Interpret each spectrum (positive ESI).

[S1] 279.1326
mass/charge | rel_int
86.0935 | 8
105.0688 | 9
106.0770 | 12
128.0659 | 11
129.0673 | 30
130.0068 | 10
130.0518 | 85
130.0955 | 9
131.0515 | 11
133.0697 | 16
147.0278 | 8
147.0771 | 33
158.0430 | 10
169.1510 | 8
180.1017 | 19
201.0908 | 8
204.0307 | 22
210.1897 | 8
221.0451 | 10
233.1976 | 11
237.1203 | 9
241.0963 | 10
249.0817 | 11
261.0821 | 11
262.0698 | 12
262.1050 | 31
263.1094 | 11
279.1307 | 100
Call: Best ion formula, uncertain: C14H19N2O4+. RT 2.5 min.
Annotated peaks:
  m/z 105.0688 C8H9+
  m/z 129.0673 C5H9N2O2+
  m/z 147.0771 C5H11N2O3+
  m/z 180.1017 C10H14NO2+ (loss of C4H5NO2)
  m/z 201.0908 C13H13O2+ (loss of CH6N2O2)
  m/z 262.1050 C14H16NO4+ (loss of NH3)

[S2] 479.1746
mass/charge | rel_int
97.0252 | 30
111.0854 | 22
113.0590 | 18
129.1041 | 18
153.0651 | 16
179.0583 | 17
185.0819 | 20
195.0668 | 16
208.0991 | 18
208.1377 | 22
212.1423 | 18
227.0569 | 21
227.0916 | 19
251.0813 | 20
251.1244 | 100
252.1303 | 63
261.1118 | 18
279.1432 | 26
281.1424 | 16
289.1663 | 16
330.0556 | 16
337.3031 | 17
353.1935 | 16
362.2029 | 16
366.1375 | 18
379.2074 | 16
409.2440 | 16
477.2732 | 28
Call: By mass alone: 129.1041 C6H13N2O+. Ranked ion formulas (unconfirmed): C22H23N8O5+ (82% of fragment height). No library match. RT 2.3 min.

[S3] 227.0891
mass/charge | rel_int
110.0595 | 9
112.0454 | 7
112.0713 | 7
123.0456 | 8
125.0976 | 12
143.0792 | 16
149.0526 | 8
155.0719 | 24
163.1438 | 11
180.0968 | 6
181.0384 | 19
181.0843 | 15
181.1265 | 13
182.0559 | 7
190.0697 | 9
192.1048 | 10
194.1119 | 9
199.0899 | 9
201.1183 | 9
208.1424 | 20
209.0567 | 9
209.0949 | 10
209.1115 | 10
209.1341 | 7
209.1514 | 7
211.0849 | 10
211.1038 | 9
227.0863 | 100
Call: Mass differences fit CH2O2 to 181.0843. By mass alone: 125.0976 C8H13O+. Formula: undetermined. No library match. RT 2.4 min.

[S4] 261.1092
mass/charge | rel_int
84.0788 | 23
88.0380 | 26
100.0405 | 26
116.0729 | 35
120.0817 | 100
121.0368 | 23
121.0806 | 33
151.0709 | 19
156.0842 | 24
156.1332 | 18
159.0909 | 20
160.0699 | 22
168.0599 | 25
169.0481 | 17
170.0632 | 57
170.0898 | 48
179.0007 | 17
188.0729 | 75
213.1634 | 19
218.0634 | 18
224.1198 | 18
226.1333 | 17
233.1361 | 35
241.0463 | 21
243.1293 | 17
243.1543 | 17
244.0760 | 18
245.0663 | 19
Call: By mass alone: 100.0405 C4H6NO2+, 88.0380 C3H6NO2+. Formula: undetermined. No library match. RT 2.4 min.

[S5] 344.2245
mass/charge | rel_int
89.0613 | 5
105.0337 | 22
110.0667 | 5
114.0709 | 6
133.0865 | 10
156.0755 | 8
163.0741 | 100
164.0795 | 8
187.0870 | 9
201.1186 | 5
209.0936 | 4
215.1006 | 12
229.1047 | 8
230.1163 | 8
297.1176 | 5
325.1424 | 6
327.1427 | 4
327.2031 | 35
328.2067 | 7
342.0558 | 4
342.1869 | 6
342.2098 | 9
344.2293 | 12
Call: Likely heptaethylene glycol, OCCOCCOCCOCCOCCOCCOCCO (C14H30O8, [M+NH4]+). This scan alone may not settle the call. RT 2.3 min.
Annotated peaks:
  m/z 89.0613 C4H9O2+ from *CCOCCO
  m/z 105.0337 C7H5O+
  m/z 133.0865 C6H13O3+ from *CCOCCOCCO
  m/z 163.0741 C10H11O2+
  m/z 327.2031 C14H31O8+ (loss of NH3)
  m/z 344.2293 precursor
Chance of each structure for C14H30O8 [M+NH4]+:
  0.83 heptaethylene glycol, OCCOCCOCCOCCOCCOCCOCCO
  0.17 none of these

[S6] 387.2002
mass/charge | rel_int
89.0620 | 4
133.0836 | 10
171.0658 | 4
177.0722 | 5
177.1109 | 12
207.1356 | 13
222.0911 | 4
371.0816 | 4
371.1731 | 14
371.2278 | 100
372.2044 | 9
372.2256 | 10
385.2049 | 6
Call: Best ion formula, uncertain: C19H31O8+. This scan alone may not settle the call. Much of the strong signal is not assigned to this ion. RT 2.4 min.

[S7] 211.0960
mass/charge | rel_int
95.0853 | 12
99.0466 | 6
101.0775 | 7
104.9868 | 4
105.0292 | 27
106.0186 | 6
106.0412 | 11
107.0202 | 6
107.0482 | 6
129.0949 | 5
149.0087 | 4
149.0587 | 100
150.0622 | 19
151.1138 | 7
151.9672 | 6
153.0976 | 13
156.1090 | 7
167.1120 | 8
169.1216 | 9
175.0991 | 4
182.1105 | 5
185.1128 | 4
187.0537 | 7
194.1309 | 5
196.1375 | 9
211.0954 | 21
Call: Best ion formula, uncertain: C11H15O4+. RT 2.4 min.
Annotated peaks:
  m/z 95.0853 C7H11+
  m/z 107.0482 C7H7O+
  m/z 149.0587 C9H9O2+ (loss of C2H6O2)
  m/z 211.0954 precursor
Chance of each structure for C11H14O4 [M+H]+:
  0.20 2-(2-Hydroxyethoxy)ethyl benzoate, O=C(OCCOCCO)c1ccccc1
  0.80 none of these

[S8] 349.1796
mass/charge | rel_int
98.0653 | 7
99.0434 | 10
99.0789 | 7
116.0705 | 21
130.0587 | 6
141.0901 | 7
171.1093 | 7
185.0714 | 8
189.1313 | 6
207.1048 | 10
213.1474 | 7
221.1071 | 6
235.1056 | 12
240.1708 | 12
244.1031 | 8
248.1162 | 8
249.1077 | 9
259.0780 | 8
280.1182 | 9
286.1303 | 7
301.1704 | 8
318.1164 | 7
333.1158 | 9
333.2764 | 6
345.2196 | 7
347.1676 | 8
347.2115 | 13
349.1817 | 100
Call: Best ion formula, uncertain: C14H30NaO8+. Another ion of the same compound would help confirm this. RT 2.3 min.

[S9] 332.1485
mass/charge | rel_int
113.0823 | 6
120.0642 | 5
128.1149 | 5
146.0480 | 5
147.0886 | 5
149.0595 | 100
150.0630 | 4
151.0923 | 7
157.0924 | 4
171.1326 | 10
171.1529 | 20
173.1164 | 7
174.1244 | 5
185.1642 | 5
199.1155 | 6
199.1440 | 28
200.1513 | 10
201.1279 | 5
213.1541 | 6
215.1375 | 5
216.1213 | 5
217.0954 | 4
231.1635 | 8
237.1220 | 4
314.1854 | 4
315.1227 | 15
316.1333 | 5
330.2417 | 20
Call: Best ion formula, uncertain: C18H22NO5+. RT 2.5 min.
Annotated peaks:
  m/z 120.0642 C4H10NO3+
  m/z 149.0595 C9H9O2+
  m/z 173.1164 C9H17O3+
  m/z 201.1279 C14H17O+
  m/z 216.1213 C10H18NO4+
  m/z 315.1227 C18H19O5+ (loss of NH3)

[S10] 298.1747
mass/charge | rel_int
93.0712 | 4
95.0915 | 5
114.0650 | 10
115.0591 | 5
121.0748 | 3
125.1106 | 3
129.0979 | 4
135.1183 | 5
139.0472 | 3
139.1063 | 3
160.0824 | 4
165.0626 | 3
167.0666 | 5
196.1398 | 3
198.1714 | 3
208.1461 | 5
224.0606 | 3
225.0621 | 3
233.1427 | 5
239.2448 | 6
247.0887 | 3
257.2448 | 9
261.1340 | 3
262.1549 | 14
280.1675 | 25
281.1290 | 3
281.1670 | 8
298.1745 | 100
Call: Mass differences fit 2 H2O to 262.1549. Ranked ion formulas (unconfirmed): C14H24N3O4+ (50% of fragment height). If right, neutral C14H23N3O4, [M+H]+. If C14H24N3O4+: assigned ions: 280.1675 C14H22N3O3+, 262.1549 C14H20N3O2+, 135.1183 C10H15+, 121.0748 C7H9N2+, 114.0650 C4H8N3O+, 93.0712 C7H9+. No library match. RT 2.3 min.

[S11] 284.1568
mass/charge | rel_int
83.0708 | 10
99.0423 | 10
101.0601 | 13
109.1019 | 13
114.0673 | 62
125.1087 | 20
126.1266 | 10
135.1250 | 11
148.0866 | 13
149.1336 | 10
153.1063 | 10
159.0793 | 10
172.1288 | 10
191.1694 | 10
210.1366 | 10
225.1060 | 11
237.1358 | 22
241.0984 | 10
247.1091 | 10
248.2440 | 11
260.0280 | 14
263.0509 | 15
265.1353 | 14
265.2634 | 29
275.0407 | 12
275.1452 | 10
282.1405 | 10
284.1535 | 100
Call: By mass alone: 126.1266 C8H16N+, 125.1087 C7H13N2+. Formula: undetermined. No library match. RT 2.3 min.

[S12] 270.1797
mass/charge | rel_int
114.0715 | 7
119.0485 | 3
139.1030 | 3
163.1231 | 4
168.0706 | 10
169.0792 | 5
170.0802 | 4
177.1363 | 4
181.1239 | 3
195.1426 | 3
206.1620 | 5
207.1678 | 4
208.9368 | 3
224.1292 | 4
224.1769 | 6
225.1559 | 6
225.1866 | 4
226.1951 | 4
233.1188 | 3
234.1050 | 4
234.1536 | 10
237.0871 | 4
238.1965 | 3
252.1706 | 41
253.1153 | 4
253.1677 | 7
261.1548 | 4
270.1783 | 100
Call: Mass differences fit H2O to 252.1706, CH2O2 to 224.1769. Ranked ion formulas (unconfirmed): C13H24N3O3+ (39% of fragment height). If right, neutral C13H23N3O3, [M+H]+. If C13H24N3O3+: main product ions: 252.1706 C13H22N3O2+, 224.1769 C12H22N3O+, 224.1292 C12H18NO3+, 181.1239 C11H17O2+, 170.0802 C8H12NO3+, 163.1231 C10H15N2+, 119.0485 C8H7O+. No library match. RT 2.5 min.

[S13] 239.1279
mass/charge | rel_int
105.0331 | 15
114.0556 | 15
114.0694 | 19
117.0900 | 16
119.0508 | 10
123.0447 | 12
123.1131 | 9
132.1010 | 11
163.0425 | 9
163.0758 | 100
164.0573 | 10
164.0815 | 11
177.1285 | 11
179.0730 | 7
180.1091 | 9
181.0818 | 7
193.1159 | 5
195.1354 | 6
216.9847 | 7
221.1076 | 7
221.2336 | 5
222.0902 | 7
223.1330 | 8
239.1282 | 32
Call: Ion C13H19O4+, likely [M+H]+ of C13H18O4; structure open. RT 2.4 min.
Annotated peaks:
  m/z 105.0331 C7H5O+
  m/z 117.0900 C6H13O2+
  m/z 119.0508 C8H7O+
  m/z 123.0447 C7H7O2+
  m/z 163.0758 C10H11O2+ (loss of C3H8O2)
  m/z 177.1285 C12H17O+ (loss of CH2O3)
  m/z 239.1282 precursor
Chance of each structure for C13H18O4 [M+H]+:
  0.35 1-(2-hydroxypropoxy)propan-2-yl benzoate, CC(O)COCC(C)OC(=O)c1ccccc1
  0.07 1-(1-hydroxypropan-2-yloxy)propan-2-yl benzoate, CC(CO)OCC(C)OC(=O)c1ccccc1
  0.58 none of these

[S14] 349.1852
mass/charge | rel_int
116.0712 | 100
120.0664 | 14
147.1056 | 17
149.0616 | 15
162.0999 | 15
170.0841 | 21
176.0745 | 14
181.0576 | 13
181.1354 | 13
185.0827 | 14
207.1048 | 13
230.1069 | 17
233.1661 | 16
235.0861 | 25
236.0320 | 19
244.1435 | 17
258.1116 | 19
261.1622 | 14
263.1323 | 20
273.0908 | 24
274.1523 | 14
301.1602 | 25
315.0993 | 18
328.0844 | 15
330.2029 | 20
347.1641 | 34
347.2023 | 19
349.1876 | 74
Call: Best ion formula, uncertain: C14H30NaO8+. Another ion of the same compound would help confirm this. Much of the strong signal is not assigned to this ion. RT 2.4 min.

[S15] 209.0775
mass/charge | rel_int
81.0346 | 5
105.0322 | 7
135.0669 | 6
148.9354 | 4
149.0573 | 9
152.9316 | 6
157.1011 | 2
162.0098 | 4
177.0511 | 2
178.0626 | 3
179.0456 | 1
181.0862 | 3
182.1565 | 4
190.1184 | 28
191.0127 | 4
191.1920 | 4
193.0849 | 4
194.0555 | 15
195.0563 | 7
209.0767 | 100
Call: Best ion formula, uncertain: C9H14NaO4+. This scan alone may not settle the call. RT 2.3 min.

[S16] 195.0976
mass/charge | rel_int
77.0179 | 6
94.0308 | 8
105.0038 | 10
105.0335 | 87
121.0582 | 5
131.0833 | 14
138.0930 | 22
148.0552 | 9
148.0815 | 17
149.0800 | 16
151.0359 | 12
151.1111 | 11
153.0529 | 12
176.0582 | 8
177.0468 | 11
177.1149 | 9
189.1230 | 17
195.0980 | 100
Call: Best ion formula, uncertain: C9H16NaO3+. This scan alone may not settle the call. RT 2.5 min.

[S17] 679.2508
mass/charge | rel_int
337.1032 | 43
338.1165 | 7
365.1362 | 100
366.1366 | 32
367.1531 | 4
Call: Best ion formula, uncertain: C35H35N8O5S+. This scan alone may not settle the call. RT 2.4 min.
Chance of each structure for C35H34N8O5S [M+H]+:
  0.17 [C-]#[N+]C(=Cc1cc2c(s1)-c1ccc(N(C)CCOC(=O)NCc3ccc(COc4nc(N)nc5nc[nH]c45)cc3)cc1C2(C)C)C(=O)OC
  0.05 COC(=O)C(C#N)=Cc1cc2c(s1)-c1ccc(N(C)CCOC(=O)NCc3ccc(COc4nc(N)nc5nc[nH]c45)cc3)cc1C2(C)C
  0.78 none of these

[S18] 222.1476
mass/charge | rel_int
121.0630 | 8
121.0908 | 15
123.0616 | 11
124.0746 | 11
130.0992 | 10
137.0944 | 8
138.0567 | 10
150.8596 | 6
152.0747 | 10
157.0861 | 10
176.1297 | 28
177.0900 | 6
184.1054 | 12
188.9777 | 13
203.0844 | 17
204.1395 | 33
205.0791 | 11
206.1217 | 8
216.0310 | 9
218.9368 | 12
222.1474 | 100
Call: Best ion formula, uncertain: C13H20NO2+. RT 2.5 min.

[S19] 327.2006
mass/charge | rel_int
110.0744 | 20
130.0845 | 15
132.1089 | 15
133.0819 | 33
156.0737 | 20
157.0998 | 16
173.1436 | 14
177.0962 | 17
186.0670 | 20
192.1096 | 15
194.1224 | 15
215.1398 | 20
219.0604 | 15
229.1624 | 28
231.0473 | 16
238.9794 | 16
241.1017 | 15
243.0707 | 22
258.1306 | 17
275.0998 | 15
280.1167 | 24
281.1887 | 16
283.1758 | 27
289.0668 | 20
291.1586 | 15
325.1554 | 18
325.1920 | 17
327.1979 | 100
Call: Best ion formula, uncertain: C14H31O8+. Much of the strong signal is not assigned to this ion. RT 2.3 min.

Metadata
Organism: Homo sapiens
Acquired on: maXis
Method: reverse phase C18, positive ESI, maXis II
Material: skin swab
Clinical group: deceased
Treatment: decomposition of donor body outdoors
Extract: 80% methanol
Study: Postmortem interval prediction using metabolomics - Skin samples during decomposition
